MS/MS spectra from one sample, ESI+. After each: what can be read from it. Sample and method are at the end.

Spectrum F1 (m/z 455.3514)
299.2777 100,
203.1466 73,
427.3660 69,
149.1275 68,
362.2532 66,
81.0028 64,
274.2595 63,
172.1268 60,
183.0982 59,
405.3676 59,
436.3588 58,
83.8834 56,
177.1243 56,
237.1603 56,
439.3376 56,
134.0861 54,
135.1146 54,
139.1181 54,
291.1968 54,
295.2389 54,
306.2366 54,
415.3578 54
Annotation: Ion formula probably C30H47O3+. Some main peaks are unassigned, so the spectrum may be mixed. RT 8.0 min.

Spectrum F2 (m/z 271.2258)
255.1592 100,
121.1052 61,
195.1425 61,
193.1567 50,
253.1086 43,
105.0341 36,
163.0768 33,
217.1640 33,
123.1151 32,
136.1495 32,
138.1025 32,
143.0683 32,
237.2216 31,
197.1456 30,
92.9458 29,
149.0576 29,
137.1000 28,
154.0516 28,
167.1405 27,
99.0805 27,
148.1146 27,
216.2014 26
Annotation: Not annotated. RT 4.5 min.

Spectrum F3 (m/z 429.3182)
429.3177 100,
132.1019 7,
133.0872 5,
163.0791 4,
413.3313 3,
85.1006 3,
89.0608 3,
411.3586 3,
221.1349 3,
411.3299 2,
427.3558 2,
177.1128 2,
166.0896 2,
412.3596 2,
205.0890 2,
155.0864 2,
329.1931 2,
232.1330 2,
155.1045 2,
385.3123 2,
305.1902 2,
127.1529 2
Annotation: By mass alone: 155.0864 C12H11+, 85.1006 C6H13+. RT 6.6 min.

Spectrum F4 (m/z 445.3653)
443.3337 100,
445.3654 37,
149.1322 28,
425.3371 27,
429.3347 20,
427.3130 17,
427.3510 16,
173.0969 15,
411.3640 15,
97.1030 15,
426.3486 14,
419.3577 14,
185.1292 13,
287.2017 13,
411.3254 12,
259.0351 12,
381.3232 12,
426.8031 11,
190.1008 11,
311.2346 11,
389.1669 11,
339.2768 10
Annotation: By mass alone: 149.1322 C11H17+. RT 7.4 min.

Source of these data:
Sample origin: Homo sapiens
Mass spectrometer: maXis
Preparation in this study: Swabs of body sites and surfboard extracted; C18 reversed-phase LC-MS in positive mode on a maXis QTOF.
Sample: method: C18 reversed phase, positive mode, maXis
Study: Surferbiome Ireland
